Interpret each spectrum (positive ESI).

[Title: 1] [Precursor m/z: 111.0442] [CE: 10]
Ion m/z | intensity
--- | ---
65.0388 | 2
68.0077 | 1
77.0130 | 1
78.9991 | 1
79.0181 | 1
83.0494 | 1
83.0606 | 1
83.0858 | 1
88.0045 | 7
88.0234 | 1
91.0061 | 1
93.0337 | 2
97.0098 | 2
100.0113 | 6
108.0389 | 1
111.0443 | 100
Likely formula C6H6O2 ([M+H]+, ion C6H7O2+).

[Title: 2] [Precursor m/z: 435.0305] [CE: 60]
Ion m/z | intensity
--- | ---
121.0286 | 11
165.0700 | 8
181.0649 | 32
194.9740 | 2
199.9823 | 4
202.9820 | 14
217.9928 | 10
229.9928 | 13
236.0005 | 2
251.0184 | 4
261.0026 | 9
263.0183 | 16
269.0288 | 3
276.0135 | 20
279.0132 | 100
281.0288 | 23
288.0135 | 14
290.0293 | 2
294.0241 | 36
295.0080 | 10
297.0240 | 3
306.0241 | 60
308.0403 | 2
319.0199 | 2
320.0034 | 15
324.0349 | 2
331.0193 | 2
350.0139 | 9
Ranked ion formulas (unconfirmed): C17H16BrN4O5+ (score 0.22, explains 100%).

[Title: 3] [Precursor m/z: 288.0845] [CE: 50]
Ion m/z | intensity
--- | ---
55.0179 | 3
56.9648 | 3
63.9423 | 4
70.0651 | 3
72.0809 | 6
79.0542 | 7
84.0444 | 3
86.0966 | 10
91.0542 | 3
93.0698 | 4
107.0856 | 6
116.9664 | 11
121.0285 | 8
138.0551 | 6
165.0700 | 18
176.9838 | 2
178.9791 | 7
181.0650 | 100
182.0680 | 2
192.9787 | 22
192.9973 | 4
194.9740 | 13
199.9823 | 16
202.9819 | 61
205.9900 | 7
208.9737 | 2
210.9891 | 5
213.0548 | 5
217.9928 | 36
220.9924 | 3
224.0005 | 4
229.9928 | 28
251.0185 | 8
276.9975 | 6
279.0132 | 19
By mass alone: 138.0551 C7H8NO2+, 107.0856 C8H11+, 86.0966 C5H12N+, 79.0542 C6H7+, 72.0809 C4H10N+.

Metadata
Species named by the depositors: Homo sapiens
Title: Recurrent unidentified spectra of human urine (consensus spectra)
